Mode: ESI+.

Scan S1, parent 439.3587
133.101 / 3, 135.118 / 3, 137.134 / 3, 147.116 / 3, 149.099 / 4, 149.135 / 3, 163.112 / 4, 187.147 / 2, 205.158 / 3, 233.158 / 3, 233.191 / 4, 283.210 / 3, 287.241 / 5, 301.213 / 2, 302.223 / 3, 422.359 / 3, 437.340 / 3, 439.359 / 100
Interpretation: The ion is C30H47O2+. RT = 9.1 min.
Peak assignments: 133.101: C10H13+ | 135.118: C10H15+ | 137.134: C10H17+ | 147.116: C11H15+ | 149.135: C11H17+ | 163.112: C11H15O+ | 187.147: C14H19+ | 205.158: C14H21O+ | 233.191: C16H25O+ | 439.359: C30H47O2+ (precursor)

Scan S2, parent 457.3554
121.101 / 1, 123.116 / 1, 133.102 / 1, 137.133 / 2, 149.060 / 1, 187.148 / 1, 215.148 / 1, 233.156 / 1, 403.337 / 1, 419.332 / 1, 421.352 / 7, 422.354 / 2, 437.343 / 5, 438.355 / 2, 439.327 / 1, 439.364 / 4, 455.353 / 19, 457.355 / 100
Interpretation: Ion formula probably C30H47O3+. The selected precursor is its M+2 isotope peak. RT = 8.1 min

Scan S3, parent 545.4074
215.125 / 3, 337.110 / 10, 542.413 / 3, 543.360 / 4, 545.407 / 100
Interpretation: Ion formula probably C28H58NaO8+. Another ion of the same compound would help confirm this. RT = 8.2 min

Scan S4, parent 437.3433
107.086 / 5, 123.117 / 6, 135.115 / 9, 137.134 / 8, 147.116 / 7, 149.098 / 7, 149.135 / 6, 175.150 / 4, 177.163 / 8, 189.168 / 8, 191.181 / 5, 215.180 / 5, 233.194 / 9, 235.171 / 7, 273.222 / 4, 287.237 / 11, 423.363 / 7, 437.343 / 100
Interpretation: Ion formula probably C30H45O2+. RT = 8.9 min.
Peak assignments: 107.086: C8H11+ | 123.117: C9H15+ | 137.134: C10H17+ | 147.116: C11H15+ | 149.098: C10H13O+ | 175.150: C13H19+ | 177.163: C13H21+ | 191.181: C14H23+ | 215.180: C16H23+ | 235.171: C15H23O2+ | 273.222: C19H29O+ (loss of C11H16O) | 287.237: C20H31O+ (loss of C10H14O) | 437.343: C30H45O2+ (precursor)

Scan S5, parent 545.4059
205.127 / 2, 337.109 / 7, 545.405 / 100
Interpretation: Ion formula probably C28H58NaO8+. Another ion of the same compound would help confirm this. RT = 8.2 min

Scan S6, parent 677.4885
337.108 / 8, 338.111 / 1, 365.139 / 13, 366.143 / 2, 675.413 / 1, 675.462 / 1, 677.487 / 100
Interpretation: Ion formula probably C34H70NaO11+. Another ion of the same compound would help confirm this. RT = 7.8 min

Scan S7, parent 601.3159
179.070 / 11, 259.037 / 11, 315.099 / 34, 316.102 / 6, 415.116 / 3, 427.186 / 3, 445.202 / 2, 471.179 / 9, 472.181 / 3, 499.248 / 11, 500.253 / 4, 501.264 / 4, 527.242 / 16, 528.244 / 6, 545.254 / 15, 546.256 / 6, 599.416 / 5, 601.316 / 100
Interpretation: C28H51NaO10P+; most likely C28H51O10P as [M+Na]+. No structure assigned. A better scan would help confirm this. RT = 8.2 min.
Peak assignments: 415.116: C16H25NaO9P+ (loss of C12H26O) | 427.186: C19H33NaO7P+ (loss of C9H18O3) | 471.179: C20H33NaO9P+ (loss of C8H18O) | 527.242: C24H41NaO9P+ (loss of C4H10O) | 545.254: C24H43NaO10P+ (loss of C4H8) | 601.316: C28H51NaO10P+ (precursor)

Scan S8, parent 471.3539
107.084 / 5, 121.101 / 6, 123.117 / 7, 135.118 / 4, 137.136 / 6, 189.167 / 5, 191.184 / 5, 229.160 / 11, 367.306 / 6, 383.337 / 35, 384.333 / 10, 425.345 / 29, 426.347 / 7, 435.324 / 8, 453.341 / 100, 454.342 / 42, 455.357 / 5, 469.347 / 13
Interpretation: C30H47O4+; most likely C30H46O4 as [M+H]+. No structure assigned. RT = 7.8 min.
Peak assignments: 107.084: C8H11+ | 121.101: C9H13+ | 123.117: C9H15+ | 135.118: C10H15+ | 229.160: C16H21O+ | 425.345: C29H45O2+ (loss of CH2O2) | 435.324: C30H43O2+ (loss of 2 H2O) | 453.341: C30H45O3+ (loss of H2O)

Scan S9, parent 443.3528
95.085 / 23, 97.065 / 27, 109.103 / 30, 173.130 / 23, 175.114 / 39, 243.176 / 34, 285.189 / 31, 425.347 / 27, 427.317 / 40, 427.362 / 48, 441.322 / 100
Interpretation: Ion formula probably C29H47O3+. RT = 8.0 min.
Ranked candidates for C29H46O3 [M+H]+: CCC(CCC(C)C1CCC2C3CCC4=CC(=O)CCC4(C)C3CCC12C)C(C)C(=O)O: 22% | C=CC(O)(CCC(C)C1CCC2C3CC(O)C4=CC(=O)CCC4(C)C3CCC12C)C(C)C: 4% | CCCCCCCCCCC(=O)OC1CCC2C1CCC1C2CCC2=CC(=O)CCC21C: 4% | other: 70%
Peak assignments: 95.085: C7H11+ | 97.065: C6H9O+ | 109.103: C8H13+ | 175.114: C12H15O+ | 243.176: C17H23O+ | 425.347: C29H45O2+ (loss of H2O) | 427.317: C28H43O3+ (loss of CH4)

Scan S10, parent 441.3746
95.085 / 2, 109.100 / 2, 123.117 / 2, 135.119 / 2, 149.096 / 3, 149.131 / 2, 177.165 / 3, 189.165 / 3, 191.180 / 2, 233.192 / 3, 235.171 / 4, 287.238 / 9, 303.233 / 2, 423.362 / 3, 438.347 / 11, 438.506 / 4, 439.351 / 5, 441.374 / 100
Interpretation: C30H49O2+; most likely C30H48O2 as [M+H]+. No structure assigned. A better scan would help confirm this. RT = 8.9 min.
Ranked candidates for C30H48O2 [M+H]+: 11-oxo-alpha-amyrin, CC1CCC2(C)CCC3(C)C(=CC(=O)C4C5(C)CCC(O)C(C)(C)C5CCC43C)C2C1C: 12% | 11-oxo-beta-amyrin, CC1(C)CCC2(C)CCC3(C)C(=CC(=O)C4C5(C)CCC(O)C(C)(C)C5CCC43C)C2C1: 10% | other: 78%
Peak assignments: 95.085: C7H11+ | 109.100: C8H13+ | 123.117: C9H15+ | 149.096: C10H13O+ | 149.131: C11H17+ | 177.165: C13H21+ | 189.165: C14H21+ | 191.180: C14H23+ | 233.192: C16H25O+ | 235.171: C15H23O2+ | 287.238: C20H31O+ (loss of C10H18O) | 303.233: C20H31O2+ (loss of C10H18) | 423.362: C30H47O+ (loss of H2O) | 441.374: C30H49O2+ (precursor)

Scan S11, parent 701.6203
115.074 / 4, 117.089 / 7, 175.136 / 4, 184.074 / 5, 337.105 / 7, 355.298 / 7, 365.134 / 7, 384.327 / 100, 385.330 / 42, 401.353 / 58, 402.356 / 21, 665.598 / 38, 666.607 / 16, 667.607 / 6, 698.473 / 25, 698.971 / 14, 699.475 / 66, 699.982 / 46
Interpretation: Ion formula probably C44H81N2O4+. RT = 9.1 min.
Ranked candidates for C44H80N2O4 [M+H]+: CCCCCCC(O)CCCCCCCCCCC(=O)NCc1cccc(CNC(=O)CCCCCCCCCCC(O)CCCCCC)c1: 30% | CCCCCCC(O)CCCCCCCCCCC(=O)NCc1ccc(CNC(=O)CCCCCCCCCCC(O)CCCCCC)cc1: 4% | other: 66%
Peak assignments: 115.074: C6H11O2+ | 184.074: C12H10NO+ | 384.327: C26H42NO+ | 401.353: C26H45N2O+ | 665.598: C44H77N2O2+ (loss of 2 H2O)

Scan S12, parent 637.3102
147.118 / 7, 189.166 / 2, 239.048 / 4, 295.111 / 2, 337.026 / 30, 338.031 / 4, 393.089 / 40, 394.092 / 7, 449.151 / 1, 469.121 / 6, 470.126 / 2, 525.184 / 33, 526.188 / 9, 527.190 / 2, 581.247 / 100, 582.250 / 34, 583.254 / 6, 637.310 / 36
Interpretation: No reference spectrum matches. Formula candidates: C29H49O15+ 0.37. Mass differences fit C4H8 to 581.247. RT = 8.3 min

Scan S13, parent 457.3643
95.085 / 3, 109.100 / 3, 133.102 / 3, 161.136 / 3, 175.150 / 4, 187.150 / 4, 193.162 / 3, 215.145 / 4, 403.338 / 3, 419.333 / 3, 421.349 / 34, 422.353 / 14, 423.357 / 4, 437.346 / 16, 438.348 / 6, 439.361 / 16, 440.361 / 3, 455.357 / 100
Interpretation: Ion formula probably C30H47O3+. The selected precursor is its M+2 isotope peak. RT = 8.0 min

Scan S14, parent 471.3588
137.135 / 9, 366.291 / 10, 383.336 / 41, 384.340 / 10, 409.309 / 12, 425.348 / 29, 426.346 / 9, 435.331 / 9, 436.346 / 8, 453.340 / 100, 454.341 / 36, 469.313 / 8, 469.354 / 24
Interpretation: Ion formula probably C29H47N2O3+. A better scan would help confirm this. RT = 7.9 min

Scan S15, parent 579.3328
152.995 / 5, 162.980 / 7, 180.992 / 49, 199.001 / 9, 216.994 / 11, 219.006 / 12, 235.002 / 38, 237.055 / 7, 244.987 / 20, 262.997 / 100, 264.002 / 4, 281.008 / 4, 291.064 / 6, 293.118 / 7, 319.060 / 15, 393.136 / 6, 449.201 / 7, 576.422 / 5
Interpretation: C28H52O10P+; most likely C28H51O10P as [M+H]+. No structure assigned. A better scan would help confirm this. RT = 8.2 min.
Ranked candidates for C28H51O10P [M+H]+: CCCCOC(=O)CC(C(=O)OCCCC)P(=O)(OCCCC)C(CC(=O)OCCCC)C(=O)OCCCC (in silico): 13% | other: 87%
Peak assignments: 152.995: C3H6O5P+ | 162.980: C4H4O5P+ | 180.992: C4H6O6P+ | 244.987: C8H6O7P+ | 393.136: C16H26O9P+ (loss of C12H26O)

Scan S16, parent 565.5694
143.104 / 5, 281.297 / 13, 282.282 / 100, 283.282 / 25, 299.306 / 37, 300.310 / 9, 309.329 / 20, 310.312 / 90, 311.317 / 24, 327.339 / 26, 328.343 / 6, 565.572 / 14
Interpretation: [M+H]+ of C36H72N2O2; a weak lead is N-[2-(hexadecanoylamino)ethyl]octadecanamide, CCCCCCCCCCCCCCCCCC(=O)NCCNC(=O)CCCCCCCCCCCCCCC or something close to it. A better scan would help confirm this. RT = 9.2 min.
Ranked candidates for C36H72N2O2 [M+H]+: N-[2-(hexadecanoylamino)ethyl]octadecanamide, CCCCCCCCCCCCCCCCCC(=O)NCCNC(=O)CCCCCCCCCCCCCCC: 68% | other: 32%
Peak assignments: 281.297: C18H37N2+ | 282.282: C18H36NO+ | 299.306: C18H39N2O+ | 309.329: C20H41N2+ | 310.312: C20H40NO+ | 327.339: C20H43N2O+ | 565.572: C36H73N2O2+ (precursor)

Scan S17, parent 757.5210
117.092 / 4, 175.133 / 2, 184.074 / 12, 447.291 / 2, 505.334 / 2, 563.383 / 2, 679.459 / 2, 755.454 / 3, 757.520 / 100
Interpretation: Ion formula probably C42H75N2NaO6P+. Another ion of the same compound would help confirm this. RT = 9.4 min.
Peak assignments: 117.092: C6H13O2+ | 175.133: C9H19O3+ | 757.520: C42H75N2NaO6P+ (precursor)

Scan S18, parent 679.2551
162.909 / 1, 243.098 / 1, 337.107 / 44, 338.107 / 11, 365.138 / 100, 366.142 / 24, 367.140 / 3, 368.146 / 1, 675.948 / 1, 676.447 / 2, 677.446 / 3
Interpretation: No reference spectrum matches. Formula candidates: C40H39O10+ 0.21. RT = 8.7 min

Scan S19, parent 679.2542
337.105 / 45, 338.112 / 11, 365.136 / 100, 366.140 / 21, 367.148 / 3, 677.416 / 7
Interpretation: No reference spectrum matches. Formula candidates: C40H39O10+ 0.13. RT = 10.0 min

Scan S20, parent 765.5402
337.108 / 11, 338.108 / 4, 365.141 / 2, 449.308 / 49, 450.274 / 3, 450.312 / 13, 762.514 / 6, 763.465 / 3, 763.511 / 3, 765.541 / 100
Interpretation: Ion formula probably C42H79NaO8P+. Another ion of the same compound would help confirm this. RT = 8.0 min

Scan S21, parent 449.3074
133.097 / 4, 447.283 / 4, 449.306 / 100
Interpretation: The ion is C28H42NaO3+. Another ion of the same compound would help confirm this. RT = 8.1 min

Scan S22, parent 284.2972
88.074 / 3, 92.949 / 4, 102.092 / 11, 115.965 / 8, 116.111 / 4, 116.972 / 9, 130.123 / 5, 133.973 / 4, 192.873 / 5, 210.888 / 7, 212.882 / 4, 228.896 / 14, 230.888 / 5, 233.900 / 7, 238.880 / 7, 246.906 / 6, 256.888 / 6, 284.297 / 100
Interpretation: Reads as inorganic or metal-containing ion. RT = 8.5 min

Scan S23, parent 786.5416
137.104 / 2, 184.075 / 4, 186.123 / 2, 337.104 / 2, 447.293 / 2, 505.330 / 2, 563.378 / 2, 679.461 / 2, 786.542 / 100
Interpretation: Ion formula probably C44H78NNaO7P+. Another ion of the same compound would help confirm this. RT = 9.6 min

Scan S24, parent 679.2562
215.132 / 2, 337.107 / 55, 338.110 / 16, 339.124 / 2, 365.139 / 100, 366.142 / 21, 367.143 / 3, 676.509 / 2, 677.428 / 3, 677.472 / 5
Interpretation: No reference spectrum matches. Formula candidates: C33H43O15+ 0.19. RT = 8.2 min

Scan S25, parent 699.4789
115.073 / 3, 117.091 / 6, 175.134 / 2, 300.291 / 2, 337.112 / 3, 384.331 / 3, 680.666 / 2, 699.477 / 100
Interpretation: Tentatively the lipid PC 30:4 (C38H68NO8P, [M+H]+). The selected precursor is its M+1 isotope peak. RT = 9.0 min

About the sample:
Organism or sample type: Homo sapiens
Instrument: maXis
Preparation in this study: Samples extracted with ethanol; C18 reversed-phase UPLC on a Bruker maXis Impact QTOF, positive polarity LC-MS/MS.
Clinical group: healthy late preterm infant
Material: skin swab
Method: C18 RP-UPLC maXis Impact positive mode
